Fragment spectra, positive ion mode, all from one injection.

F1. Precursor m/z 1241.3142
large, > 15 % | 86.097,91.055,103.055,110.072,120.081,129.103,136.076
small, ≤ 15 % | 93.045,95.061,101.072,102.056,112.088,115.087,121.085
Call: By mass alone: 120.081 C8H10N+, 115.087 C5H11N2O+, 112.088 C5H10N3+, 110.072 C5H8N3+, 103.055 C8H7+, 102.056 C4H8NO2+, 101.072 C4H9N2O+, 95.061 C5H7N2+, 93.045 C5H5N2+, 91.055 C7H7+, 86.097 C5H12N+. Often a marker: 120.081 (phenylalanine immonium), 110.072 (histidine immonium), 91.055 (benzyl or tropylium); isomers are possible. Observed at 6.0 min.

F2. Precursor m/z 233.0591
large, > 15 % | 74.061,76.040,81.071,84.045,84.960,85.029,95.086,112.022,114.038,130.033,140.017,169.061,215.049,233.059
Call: Mass differences fit H2O to 215.049. Ranked ion formulas (unconfirmed): C8H13N2O4S+ (score 0.88, explains 78%). The first would be C8H12N2O4S as [M+H]+. If C8H13N2O4S+: assigned ions: 215.049 C8H11N2O3S+, 169.061 C7H9N2O3+, 140.017 C6H6NOS+, 130.033 C5H8NOS+, 114.038 C5H8NS+, 112.022 C5H6NS+, 95.086 C7H11+, 85.029 C4H5O2+, 84.045 C4H6NO+, 81.071 C6H9+, 76.040 C2H6NO2+, 74.061 C3H8NO+. Observed at 1.0 min.

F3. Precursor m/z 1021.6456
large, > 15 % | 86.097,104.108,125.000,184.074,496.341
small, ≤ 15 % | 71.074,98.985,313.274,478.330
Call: By mass alone: 104.108 C5H14NO+, 86.097 C5H12N+. Often a marker: 104.108 (choline); isomers are possible. Observed at 2.9 min.

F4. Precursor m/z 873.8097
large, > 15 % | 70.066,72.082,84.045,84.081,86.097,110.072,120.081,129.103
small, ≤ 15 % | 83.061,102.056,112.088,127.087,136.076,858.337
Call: By mass alone: 136.076 C8H10NO+, 120.081 C8H10N+, 112.088 C5H10N3+, 110.072 C5H8N3+, 102.056 C4H8NO2+, 86.097 C5H12N+, 84.081 C5H10N+, 84.045 C4H6NO+, 83.061 C4H7N2+, 72.082 C4H10N+, 70.066 C4H8N+. Often a marker: 120.081 (phenylalanine immonium), 110.072 (histidine immonium), 86.097 (leucine or isoleucine immonium); isomers are possible. Observed at 6.0 min.

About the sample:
Organism or sample type: Mus musculus
Mass spectrometer: Q Exactive Plus
Sample metadata: material: lung tissue; method: C8 reverse phase, positive polarity, ddMS2, Q Exactive Plus; extract: methanol-water then dichloromethane-methanol; health: influenza; latitude and longitude as deposited: 35.19 N, 97.44 W; treatment: influenza A virus infection
Data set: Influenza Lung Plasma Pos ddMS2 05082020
